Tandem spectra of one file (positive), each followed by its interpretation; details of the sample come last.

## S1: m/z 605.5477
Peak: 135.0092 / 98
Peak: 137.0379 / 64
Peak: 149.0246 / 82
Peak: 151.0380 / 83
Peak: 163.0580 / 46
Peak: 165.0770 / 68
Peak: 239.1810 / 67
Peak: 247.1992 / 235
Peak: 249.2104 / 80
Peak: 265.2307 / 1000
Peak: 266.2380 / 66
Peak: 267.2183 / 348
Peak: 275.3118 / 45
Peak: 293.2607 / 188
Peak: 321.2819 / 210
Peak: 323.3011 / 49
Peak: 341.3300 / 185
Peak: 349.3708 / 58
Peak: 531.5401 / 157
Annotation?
Tentative composition C39H73O4+. A better scan would help confirm this. Some main peaks are unassigned, so the spectrum may be mixed. RT = 4352 s

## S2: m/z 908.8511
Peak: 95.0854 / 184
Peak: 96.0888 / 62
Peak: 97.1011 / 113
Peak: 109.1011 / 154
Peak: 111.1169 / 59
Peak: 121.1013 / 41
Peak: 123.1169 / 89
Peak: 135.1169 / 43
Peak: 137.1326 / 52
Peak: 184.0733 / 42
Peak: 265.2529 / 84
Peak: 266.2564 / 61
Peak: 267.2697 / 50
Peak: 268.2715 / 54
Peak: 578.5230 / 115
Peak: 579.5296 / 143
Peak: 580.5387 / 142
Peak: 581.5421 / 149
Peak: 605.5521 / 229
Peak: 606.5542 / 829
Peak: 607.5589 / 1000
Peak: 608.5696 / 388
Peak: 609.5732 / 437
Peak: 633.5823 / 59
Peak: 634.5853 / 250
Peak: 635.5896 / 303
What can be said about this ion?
Tentative composition C57H112NO6+. What was isolated is the M+2 isotope of that ion. RT = 4349 s

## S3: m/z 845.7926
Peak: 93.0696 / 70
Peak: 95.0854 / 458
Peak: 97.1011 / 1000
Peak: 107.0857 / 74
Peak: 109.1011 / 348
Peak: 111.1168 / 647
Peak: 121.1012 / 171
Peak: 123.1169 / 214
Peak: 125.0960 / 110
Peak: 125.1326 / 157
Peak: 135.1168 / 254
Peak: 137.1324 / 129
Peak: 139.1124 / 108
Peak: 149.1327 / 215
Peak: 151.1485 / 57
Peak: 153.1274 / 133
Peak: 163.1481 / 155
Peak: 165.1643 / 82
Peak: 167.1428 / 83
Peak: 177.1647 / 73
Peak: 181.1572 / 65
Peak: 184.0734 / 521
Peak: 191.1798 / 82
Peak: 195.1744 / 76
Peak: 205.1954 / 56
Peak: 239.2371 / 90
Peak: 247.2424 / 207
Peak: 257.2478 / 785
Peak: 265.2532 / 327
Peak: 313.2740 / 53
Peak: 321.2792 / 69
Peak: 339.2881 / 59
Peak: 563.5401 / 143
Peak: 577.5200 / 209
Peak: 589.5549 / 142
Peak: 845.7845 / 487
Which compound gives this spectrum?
Small ions: 111.1168 C8H15+, 97.1011 C7H13+, 95.0854 C7H11+. RT = 4347 s

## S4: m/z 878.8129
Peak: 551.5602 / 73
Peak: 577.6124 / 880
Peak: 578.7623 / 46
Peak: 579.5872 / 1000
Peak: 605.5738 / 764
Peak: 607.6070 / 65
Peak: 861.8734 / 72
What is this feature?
Tentative composition C55H108NO6+. A better scan would help confirm this. RT = 4333 s

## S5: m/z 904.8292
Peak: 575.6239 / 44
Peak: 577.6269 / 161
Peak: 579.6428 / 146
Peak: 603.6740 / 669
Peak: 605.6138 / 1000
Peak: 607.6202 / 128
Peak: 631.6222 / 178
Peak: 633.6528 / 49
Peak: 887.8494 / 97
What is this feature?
Composition C57H110NO6+; not identified further. Likely class: Glycerolipids. A better scan would help confirm this. RT = 4333 s

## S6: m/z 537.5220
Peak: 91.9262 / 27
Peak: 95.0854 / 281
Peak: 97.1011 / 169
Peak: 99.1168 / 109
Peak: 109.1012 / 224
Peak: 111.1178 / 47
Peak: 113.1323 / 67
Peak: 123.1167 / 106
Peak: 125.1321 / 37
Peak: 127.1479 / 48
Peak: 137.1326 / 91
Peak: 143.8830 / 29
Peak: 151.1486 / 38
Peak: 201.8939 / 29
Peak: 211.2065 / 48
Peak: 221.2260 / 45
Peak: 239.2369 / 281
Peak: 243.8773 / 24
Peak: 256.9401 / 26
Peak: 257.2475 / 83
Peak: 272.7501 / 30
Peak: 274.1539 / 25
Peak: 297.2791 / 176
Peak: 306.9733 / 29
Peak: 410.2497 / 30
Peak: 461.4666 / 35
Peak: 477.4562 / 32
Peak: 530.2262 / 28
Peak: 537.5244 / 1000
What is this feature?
Small ions: 109.1012 C8H13+, 97.1011 C7H13+, 95.0854 C7H11+. Tentative formulas, best first: C35H69O3+, score 0.85. If right, neutral C35H68O3, [M+H]+. RT = 4345 s

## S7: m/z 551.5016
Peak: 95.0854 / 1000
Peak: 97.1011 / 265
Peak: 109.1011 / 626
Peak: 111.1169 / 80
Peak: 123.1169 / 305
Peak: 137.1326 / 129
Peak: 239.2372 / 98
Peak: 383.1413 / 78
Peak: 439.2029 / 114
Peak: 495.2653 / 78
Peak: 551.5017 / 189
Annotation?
Composition C35H67O4+; not identified further. Likely class: Glycerolipids. RT = 4333 s

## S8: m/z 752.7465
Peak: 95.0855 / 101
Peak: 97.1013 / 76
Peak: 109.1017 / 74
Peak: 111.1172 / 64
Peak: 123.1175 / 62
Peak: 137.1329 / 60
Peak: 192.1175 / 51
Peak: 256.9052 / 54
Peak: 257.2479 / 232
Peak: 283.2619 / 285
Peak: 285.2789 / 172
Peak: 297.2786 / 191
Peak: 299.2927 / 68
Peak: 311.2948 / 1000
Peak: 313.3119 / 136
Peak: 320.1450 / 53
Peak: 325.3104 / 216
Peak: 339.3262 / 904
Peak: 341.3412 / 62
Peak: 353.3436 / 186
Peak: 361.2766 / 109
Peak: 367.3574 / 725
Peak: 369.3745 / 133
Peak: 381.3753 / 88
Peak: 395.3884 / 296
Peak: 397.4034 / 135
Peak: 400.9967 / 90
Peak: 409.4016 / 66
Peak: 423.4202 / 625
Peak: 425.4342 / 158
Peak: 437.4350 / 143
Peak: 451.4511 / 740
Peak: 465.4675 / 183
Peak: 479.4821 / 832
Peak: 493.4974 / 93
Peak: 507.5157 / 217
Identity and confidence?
C48H98NO4+; most likely C48H94O4 as [M+NH4]+. No structure assigned. RT = 4353 s

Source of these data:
Organism or sample type: Homo sapiens
MS platform: LTQ Orbitrap Velos
Preparation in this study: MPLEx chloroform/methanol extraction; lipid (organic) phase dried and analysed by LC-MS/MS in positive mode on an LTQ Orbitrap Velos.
Treatment: MERS-CoV delta4b mutant infection
Time: 12 hours
Material: Calu-3 2B4 cells
Method: lipidomics, positive mode
Project: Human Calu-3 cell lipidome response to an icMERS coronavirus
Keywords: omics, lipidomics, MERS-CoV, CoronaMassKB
